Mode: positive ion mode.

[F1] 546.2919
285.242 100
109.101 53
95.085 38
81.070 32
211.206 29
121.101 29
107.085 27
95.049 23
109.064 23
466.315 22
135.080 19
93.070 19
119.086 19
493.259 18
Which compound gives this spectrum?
Tentatively the lipid SQMG 14:0 (C23H44O11S, [M+NH4]+). Estimated probability 0.50. tR 578 s.
Annotated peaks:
- 285.242: C17H33O3+
- 211.206: C14H27O+
- 135.080: C9H11O+
- 119.086: C9H11+
- 109.101: C8H13+
- 109.064: C7H9O+
- 107.085: C8H11+
- 95.085: C7H11+
- 95.049: C6H7O+
- 93.070: C7H9+
- 81.070: C6H9+

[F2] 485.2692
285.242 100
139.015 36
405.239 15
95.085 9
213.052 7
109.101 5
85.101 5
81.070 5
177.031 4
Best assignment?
Fragments with one fitting formula: 109.101 C8H13+, 95.085 C7H11+. tR 580 s.

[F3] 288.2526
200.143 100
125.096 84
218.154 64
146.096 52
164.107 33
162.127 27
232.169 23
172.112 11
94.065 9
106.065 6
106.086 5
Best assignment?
Ion formula C16H34NO3+; adduct and structure open. A better scan would help confirm this. Some main peaks are unassigned, so the spectrum may be mixed. tR 581 s.

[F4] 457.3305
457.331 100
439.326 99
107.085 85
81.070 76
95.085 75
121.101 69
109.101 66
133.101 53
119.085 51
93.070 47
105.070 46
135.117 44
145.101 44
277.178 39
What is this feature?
Ion formula C29H45O4+; adduct and structure open. Estimated probability 1.00. tR 582 s.
Annotated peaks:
- 457.331: C29H45O4+ (precursor)
- 135.117: C10H15+
- 119.085: C9H11+
- 109.101: C8H13+
- 107.085: C8H11+
- 105.070: C8H9+
- 95.085: C7H11+
- 93.070: C7H9+
- 81.070: C6H9+

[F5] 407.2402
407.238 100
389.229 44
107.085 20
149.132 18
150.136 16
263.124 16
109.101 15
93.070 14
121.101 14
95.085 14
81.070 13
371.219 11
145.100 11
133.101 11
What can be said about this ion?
Ion C21H36NaO6+, likely [M+Na]+ of C21H36O6; structure open. Estimated probability 0.83. tR 583 s.
Annotated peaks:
- 407.238: C21H36NaO6+ (precursor)
- 389.229: C21H34NaO5+ loss of H2O
- 149.132: C11H17+
- 109.101: C8H13+
- 107.085: C8H11+
- 95.085: C7H11+
- 93.070: C7H9+
- 81.070: C6H9+

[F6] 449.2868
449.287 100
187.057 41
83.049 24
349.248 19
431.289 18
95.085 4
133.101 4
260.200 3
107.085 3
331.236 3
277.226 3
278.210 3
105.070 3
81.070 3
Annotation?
Ion formula probably C24H42NaO6+. This ion alone may not settle the call. Estimated probability 0.76. tR 584 s.
Annotated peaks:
- 449.287: C24H42NaO6+ (precursor)
- 187.057: C6H12NaO5+
- 107.085: C8H11+
- 105.070: C8H9+
- 95.085: C7H11+
- 83.049: C5H7O+
- 81.070: C6H9+

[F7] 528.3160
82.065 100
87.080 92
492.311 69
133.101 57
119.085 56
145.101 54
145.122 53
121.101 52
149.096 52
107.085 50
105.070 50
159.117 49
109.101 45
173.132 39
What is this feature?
Fragments with one fitting formula: 173.132 C13H17+, 149.096 C10H13O+, 145.122 C8H17O2+, 119.085 C9H11+, 109.101 C8H13+, 107.085 C8H11+, 105.070 C8H9+, 87.080 C5H11O+, 82.065 C5H8N+. tR 584 s.

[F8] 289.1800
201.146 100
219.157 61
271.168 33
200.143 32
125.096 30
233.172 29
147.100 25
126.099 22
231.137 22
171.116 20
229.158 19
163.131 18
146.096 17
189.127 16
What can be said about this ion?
Mass differences fit H2O to 271.168, C2H4O2 to 229.158. Fragments with one fitting formula: 171.116 C13H15+, 125.096 C8H13O+. tR 585 s.

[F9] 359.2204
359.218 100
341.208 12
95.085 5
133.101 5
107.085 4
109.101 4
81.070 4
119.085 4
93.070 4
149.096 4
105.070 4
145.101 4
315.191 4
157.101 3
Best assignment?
Fragments with one fitting formula: 157.101 C12H13+, 149.096 C10H13O+, 119.085 C9H11+, 109.101 C8H13+, 107.085 C8H11+, 105.070 C8H9+, 95.085 C7H11+, 93.070 C7H9+, 81.070 C6H9+. tR 588 s.

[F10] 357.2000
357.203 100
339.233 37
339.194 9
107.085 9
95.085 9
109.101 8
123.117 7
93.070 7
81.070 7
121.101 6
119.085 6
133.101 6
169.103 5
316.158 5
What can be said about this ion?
Fragments with one fitting formula: 123.117 C9H15+, 119.085 C9H11+, 109.101 C8H13+, 107.085 C8H11+, 95.085 C7H11+, 93.070 C7H9+, 81.070 C6H9+. tR 588 s.

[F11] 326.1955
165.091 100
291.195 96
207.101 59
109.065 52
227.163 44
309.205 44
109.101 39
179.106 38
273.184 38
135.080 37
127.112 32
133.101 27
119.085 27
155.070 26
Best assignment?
Ion formula probably C17H28NO5+. Estimated probability 0.79. tR 589 s.
Annotated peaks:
- 227.163: C13H23O3+ loss of C4H5NO2
- 207.101: C12H15O3+ loss of C5H13NO2
- 179.106: C11H15O2+ loss of C6H13NO3
- 165.091: C10H13O2+ loss of C7H15NO3
- 155.070: C8H11O3+ loss of C9H17NO2
- 135.080: C9H11O+ loss of C8H17NO4
- 127.112: C8H15O+ loss of C9H13NO4
- 119.085: C9H11+
- 109.101: C8H13+
- 109.065: C7H9O+

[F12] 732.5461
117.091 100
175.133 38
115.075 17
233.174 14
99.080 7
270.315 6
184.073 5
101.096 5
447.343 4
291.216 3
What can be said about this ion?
Likely PPG (12), CC(O)COC(C)COC(C)COC(C)COC(C)COC(C)COC(C)COC(C)COC(C)COC(C)COC(C)COC(C)CO (C36H74O13, [M+NH4]+). Class: Organooxygen compounds. Estimated probability 0.89. tR 590 s.
Annotated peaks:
- 270.315: C18H40N+
- 233.174: C12H25O4+
- 175.133: C9H19O3+
- 117.091: C6H13O2+
- 115.075: C6H11O2+
- 101.096: C6H13O+
- 99.080: C6H11O+
Possible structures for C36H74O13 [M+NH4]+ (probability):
- PPG (12), CC(O)COC(C)COC(C)COC(C)COC(C)COC(C)COC(C)COC(C)COC(C)COC(C)COC(C)COC(C)CO, p=0.89
- something else, p=0.11

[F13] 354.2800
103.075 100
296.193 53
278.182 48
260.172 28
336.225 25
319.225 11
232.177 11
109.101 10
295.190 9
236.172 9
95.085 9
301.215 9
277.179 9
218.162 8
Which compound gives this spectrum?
Fragments with one fitting formula: 109.101 C8H13+, 103.075 C5H11O2+, 95.085 C7H11+. tR 591 s.

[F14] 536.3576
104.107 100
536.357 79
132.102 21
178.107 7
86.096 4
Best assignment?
Ion formula C30H50NO7+; adduct and structure open. A better scan would help confirm this. Estimated probability 0.97. tR 591 s.
Annotated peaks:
- 536.357: C30H50NO7+ (precursor)
- 178.107: C7H16NO4+
- 132.102: C6H14NO2+
- 104.107: C5H14NO+

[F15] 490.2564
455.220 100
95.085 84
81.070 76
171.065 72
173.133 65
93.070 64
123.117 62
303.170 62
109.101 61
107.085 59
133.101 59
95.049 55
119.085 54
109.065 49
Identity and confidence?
Fragments with one fitting formula: 173.133 C13H17+, 171.065 C8H11O4+, 123.117 C9H15+, 119.085 C9H11+, 109.101 C8H13+, 109.065 C7H9O+, 107.085 C8H11+, 95.085 C7H11+, 95.049 C6H7O+, 93.070 C7H9+, 81.070 C6H9+. Tentative formulas, best first: C30H36NO5+ (score 0.12, explains 90%). tR 591 s.
